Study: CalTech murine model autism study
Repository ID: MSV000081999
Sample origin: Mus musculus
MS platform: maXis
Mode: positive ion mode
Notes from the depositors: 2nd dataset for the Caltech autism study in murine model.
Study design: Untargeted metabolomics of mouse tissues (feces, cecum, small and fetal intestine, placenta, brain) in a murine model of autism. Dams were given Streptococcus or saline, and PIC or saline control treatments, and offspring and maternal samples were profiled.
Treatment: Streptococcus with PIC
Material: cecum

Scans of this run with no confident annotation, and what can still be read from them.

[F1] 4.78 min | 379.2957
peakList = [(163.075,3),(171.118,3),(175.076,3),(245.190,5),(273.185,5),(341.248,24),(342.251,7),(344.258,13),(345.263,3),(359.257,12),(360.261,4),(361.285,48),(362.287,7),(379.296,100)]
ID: Best ion formula, uncertain: C22H39N2O3+. This scan alone may not settle the call.

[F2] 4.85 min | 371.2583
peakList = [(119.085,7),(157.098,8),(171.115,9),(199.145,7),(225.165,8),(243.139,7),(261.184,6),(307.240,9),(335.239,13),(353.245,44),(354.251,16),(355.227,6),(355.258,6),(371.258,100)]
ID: Assigned ions: 353.245 C24H33O2+, 335.239 C24H31O+, 307.240 C23H31+. Likely formula C24H38O5 ([M+H-2H2O]+, ion C24H35O3+). Class: Steroids and steroid derivatives.
Ranked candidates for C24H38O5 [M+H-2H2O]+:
- 3-alpha-7-beta-12-keto, CC(CCC(=O)O)C1CCC2C3C(O)CC4CC(O)CCC4(C)C3CC(=O)C12C: 0.29
- 3alpha,12beta-Dihydroxy-11-oxo-5beta-cholan-24-oic Acid, CC(CCC(=O)O)C1CCC2C3CCC4CC(O)CCC4(C)C3C(=O)C(O)C12C: 0.06
- CC(CCC(=O)O)C1CCC2C3CCC4CC(O)CC(=O)C4(C)C3CC(O)C12C: 0.04
- something else: 0.61

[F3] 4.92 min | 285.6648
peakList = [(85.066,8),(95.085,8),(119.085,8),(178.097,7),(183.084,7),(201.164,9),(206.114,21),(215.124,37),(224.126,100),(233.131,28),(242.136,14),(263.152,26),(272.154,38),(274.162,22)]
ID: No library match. No confident formula. Small ions: 85.066 C5H9O+.

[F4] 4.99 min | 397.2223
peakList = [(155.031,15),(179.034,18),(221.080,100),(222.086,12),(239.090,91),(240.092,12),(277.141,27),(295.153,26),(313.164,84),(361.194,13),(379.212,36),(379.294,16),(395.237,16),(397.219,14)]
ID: Likely formula C21H32O7 ([M+H]+, ion C21H33O7+).

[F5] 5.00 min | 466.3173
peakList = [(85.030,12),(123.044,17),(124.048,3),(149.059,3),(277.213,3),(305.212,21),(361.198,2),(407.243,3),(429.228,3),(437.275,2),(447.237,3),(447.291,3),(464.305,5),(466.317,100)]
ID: Best ion formula, uncertain: C26H44NO6+.

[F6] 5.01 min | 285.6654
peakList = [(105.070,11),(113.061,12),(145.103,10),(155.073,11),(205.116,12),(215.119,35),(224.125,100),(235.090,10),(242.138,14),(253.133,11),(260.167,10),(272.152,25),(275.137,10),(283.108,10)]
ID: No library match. No confident formula.

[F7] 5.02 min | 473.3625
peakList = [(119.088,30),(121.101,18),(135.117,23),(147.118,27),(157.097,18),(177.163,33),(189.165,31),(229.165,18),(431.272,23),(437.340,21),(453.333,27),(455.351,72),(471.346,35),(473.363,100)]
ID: Assigned ions: 455.351 C30H47O3+, 177.163 C13H21+. Composition C30H49O4+; not identified further.

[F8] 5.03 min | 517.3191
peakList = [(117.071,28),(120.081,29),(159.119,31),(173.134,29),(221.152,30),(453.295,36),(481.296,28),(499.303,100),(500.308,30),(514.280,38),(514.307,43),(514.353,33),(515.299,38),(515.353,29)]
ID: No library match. No confident formula. Small ions: 120.081 C8H10N+, 117.071 C9H9+.

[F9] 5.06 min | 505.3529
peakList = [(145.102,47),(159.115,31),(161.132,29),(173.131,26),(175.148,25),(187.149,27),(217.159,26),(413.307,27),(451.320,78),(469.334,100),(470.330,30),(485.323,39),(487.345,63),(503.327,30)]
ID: Assigned ions: 487.345 C30H47O5+, 469.334 C30H45O4+, 451.320 C30H43O3+, 187.149 C14H19+, 161.132 C12H17+, 145.102 C11H13+. Likely formula C30H48O6 ([M+H]+, ion C30H49O6+).

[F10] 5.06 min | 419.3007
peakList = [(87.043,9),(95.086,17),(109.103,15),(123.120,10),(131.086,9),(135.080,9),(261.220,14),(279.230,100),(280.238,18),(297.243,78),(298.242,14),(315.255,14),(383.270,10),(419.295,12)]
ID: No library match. Formula candidates: C23H39N4O3+, score 0.11. Small ions: 131.086 C10H11+, 95.086 C7H11+, 87.043 C4H7O2+.

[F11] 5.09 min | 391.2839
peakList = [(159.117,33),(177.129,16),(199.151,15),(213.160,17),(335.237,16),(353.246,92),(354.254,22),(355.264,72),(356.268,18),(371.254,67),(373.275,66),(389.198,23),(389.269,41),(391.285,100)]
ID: Composition C24H39O4+; not identified further.

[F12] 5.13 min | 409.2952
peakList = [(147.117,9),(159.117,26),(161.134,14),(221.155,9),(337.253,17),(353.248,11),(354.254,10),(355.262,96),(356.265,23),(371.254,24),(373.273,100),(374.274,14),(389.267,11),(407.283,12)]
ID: [M+H]+ of C24H40O5; probably Muricholic acid, CC(CCC(=O)O)C1CCC2C3C(O)C(O)C4CC(O)CCC4(C)C3CCC12C or a near isomer.
Ranked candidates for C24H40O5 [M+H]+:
- Muricholic acid, CC(CCC(=O)O)C1CCC2C3C(O)C(O)C4CC(O)CCC4(C)C3CCC12C: 0.18
- 3alpha,11beta,12beta-Trihydroxy-5beta-cholan-24-oic Acid, CC(CCC(=O)O)C1CCC2C3CCC4CC(O)CCC4(C)C3C(O)C(O)C12C: 0.04
- 3beta,5alpha,6beta-Trihydroxycholan-24-oic Acid, CC(CCC(=O)O)C1CCC2C3CC(O)C4(O)CC(O)CCC4(C)C3CCC12C: 0.03
- something else: 0.75

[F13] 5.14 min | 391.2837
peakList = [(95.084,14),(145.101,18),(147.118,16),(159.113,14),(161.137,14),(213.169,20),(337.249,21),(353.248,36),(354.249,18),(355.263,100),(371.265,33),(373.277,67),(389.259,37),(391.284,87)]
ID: Composition C24H39O4+; not identified further.

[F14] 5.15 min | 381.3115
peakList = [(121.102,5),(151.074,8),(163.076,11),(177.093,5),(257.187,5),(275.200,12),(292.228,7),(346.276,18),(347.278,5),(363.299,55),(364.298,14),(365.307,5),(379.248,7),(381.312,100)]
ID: Peaks explained: 363.299 C22H39N2O2+, 346.276 C22H36NO2+, 292.228 C18H30NO2+, 257.187 C13H25N2O3+, 163.076 C10H11O2+, 121.102 C9H13+. Best ion formula, uncertain: C22H41N2O3+.

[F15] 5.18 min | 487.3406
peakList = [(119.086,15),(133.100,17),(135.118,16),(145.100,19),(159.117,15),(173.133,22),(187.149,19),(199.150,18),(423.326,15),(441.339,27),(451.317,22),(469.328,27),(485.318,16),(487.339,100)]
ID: Likely formula C30H46O5 ([M+H]+, ion C30H47O5+).
